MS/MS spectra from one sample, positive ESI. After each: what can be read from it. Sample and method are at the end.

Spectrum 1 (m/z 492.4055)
57.071:20[C4H9+] 59.061:33 60.082:81 71.086:38[C5H11+] 83.086:6[C6H11+] 85.102:34[C6H13+] 92.023:10 99.117:6[C7H15+] 100.113:100 101.116:12 102.092:5 116.968:6 149.024:38[C8H5O3+] 239.000:6
-> Ion formula probably C30H54NO4+. This spectrum alone may not be enough to confirm it. Elutes at 21.1 min.

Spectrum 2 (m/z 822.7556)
67.055:62[C5H7+] 69.071:53[C5H9+] 71.086:62[C5H11+] 81.071:69[C6H9+] 83.086:56[C6H11+] 85.102:42[C6H13+] 95.086:89[C7H11+] 97.102:38[C7H13+] 109.102:47[C8H13+] 121.101:33[C9H13+] 523.474:49[C33H63O4+] 549.488:100 550.488:37 551.504:80[C35H67O4+]
-> The ion is C51H100NO6+. Elutes at 19.9 min.

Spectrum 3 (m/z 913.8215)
67.055:3[C5H7+] 69.071:3[C5H9+] 71.086:13[C5H11+] 81.071:9[C6H9+] 83.086:3[C6H11+] 85.102:8[C6H13+] 92.024:7 95.086:10[C7H11+] 97.102:4[C7H13+] 109.102:6[C8H13+] 123.117:4[C9H15+] 607.567:3 635.602:3[C41H79O4+] 913.818:100[precursor]
-> Ion formula probably C57H110NaO6+. Elutes at 19.8 min.

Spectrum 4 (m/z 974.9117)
69.071:44[C5H9+] 71.086:39[C5H11+] 81.070:86[C6H9+] 83.086:68[C6H11+] 95.086:91[C7H11+] 97.102:53[C7H13+] 109.101:49[C8H13+] 121.101:31[C9H13+] 135.117:28[C10H15+] 575.502:36 603.533:29 675.627:100 701.643:35 703.659:76
-> The ion is C62H120NO6+. Elutes at 19.8 min.

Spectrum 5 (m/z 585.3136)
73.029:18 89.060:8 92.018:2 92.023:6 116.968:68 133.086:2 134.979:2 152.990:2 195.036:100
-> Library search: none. No formula scored well. Low-mass fragments fit 89.060 C4H9O2+, 73.029 C3H5O2+. Elutes at 21.3 min.

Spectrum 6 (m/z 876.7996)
67.055:31[C5H7+] 69.071:37[C5H9+] 81.071:47[C6H9+] 83.086:29[C6H11+] 95.086:60[C7H11+] 97.102:25[C7H13+] 100.112:12 109.101:32[C8H13+] 121.101:20[C9H13+] 135.117:18[C10H15+] 576.505:19 577.517:100 578.520:34 603.535:65[C39H71O4+]
-> The ion is C55H106NO6+. Elutes at 20.5 min.

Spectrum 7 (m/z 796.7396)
57.071:59[C4H9+] 67.055:39[C5H7+] 71.086:73[C5H11+] 81.071:56[C6H9+] 83.086:16[C6H11+] 85.102:29[C6H13+] 92.022:52 95.086:54[C7H11+] 109.101:48[C8H13+] 184.074:15[C9H12O4+•] 523.471:100 524.478:31 537.487:73 551.500:60
-> The ion is C49H98NO6+. Elutes at 20.7 min.

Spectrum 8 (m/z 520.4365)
57.071:5[C4H9+] 59.061:45 60.082:100 74.097:23 74.970:5 85.102:6[C6H13+] 89.060:20 97.101:5[C7H13+] 133.086:6 149.023:5[C8H5O3+] 184.074:7 282.707:5 326.991:5 335.837:5
-> Ion formula probably C32H58NO4+. This spectrum alone may not be enough to confirm it. Elutes at 20.4 min.

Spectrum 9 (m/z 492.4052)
57.071:18[C4H9+] 59.061:27 60.082:97 71.086:39[C5H11+] 83.086:10[C6H11+] 85.102:30[C6H13+] 92.024:6 100.113:100 101.116:35 102.128:5 141.164:6[C10H21+] 149.023:28[C8H5O3+] 232.834:5 238.999:5
-> Ion formula probably C30H54NO4+. This spectrum alone may not be enough to confirm it. Elutes at 20.6 min.

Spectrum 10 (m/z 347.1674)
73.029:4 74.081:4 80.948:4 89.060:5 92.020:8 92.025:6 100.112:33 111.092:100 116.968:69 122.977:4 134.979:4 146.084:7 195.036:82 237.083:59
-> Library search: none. No formula scored well. Low-mass fragments fit 111.092 C6H11N2+, 100.112 C6H14N+, 92.025 C4H2N3+, 89.060 C4H9O2+. Elutes at 19.8 min.

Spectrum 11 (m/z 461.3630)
57.071:64[C4H9+] 59.061:5 71.086:84[C5H11+] 85.102:100[C6H13+] 99.117:12[C7H15+] 113.133:3 141.164:4 149.023:73[C8H5O3+] 150.026:3 167.034:3 195.037:4 343.795:2 359.027:3 402.870:3
-> Tentatively CC(C)CCCCCCCCOC(=O)c1ccccc1C(=O)OCCCCCCCC(C)C or a related isomer (C29H48O4, [M+H]+). Elutes at 21.0 min.
Structure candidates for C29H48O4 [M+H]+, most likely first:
  CC(C)CCCCCCCCOC(=O)c1ccccc1C(=O)OCCCCCCCC(C)C (0.16)
  1-O-decyl 2-O-undecyl benzene-1,2-dicarboxylate, CCCCCCCCCCCOC(=O)c1ccccc1C(=O)OCCCCCCCCCC (0.08)
  CC(C)CCCCCCCCCCOC(=O)c1ccccc1C(=O)OCCCCCC(C)C (0.05)
  1-O-decyl 2-O-(9-methyldecyl) benzene-1,2-dicarboxylate, CCCCCCCCCCOC(=O)c1ccccc1C(=O)OCCCCCCCCC(C)C (0.04)
  2-O-(8-methylnonyl) 1-O-undecyl benzene-1,2-dicarboxylate, CCCCCCCCCCCOC(=O)c1ccccc1C(=O)OCCCCCCCC(C)C (0.03)
  not listed (0.64)

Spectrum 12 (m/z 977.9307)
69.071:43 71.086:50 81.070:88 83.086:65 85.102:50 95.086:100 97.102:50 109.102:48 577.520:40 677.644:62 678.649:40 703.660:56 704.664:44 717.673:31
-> The ion is C62H122NO6+. Likely class: Glycerolipids. What was isolated is the M+1 isotope of that ion. Elutes at 20.1 min.

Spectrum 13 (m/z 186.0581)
74.097:1 83.086:1[C6H11+] 84.081:1[C5H10N+] 84.960:1 88.022:2[C3H6NS+ (loss of C5H6O2)] 93.058:4[C6H7N+•] 106.066:14[C7H8N+ (loss of CH4O2S)] 126.091:2[C7H12NO+ (loss of COS)] 126.128:1 130.159:3 168.047:4[C8H10NOS+ (loss of H2O)] 186.058:100[precursor]
-> Ion formula probably C8H12NO2S+. Elutes at 19.5 min.

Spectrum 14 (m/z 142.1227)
58.066:58[C3H8N+ (loss of C5H8O)] 60.045:2 71.061:3 72.045:3[C3H6NO+ (loss of C5H10)] 83.086:2 84.081:66[C5H10N+ (loss of C3H6O)] 85.085:2 99.081:2 142.123:100[precursor]
-> Ion C8H16NO+, likely [M+H]+ of C8H15NO; structure open. Elutes at 20.2 min.

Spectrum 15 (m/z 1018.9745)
71.086:49[C5H11+] 81.071:66[C6H9+] 83.086:38[C6H11+] 85.102:34[C6H13+] 92.020:25 95.086:81[C7H11+] 97.102:45[C7H13+] 109.101:46[C8H13+] 523.472:40 551.504:30 719.688:26 745.705:100 759.729:26 773.737:57
-> The ion is C65H128NO6+. Likely class: Glycerolipids. Elutes at 20.4 min.

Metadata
Species: Homo sapiens
Mass spectrometer: Q-Exactive MS
Study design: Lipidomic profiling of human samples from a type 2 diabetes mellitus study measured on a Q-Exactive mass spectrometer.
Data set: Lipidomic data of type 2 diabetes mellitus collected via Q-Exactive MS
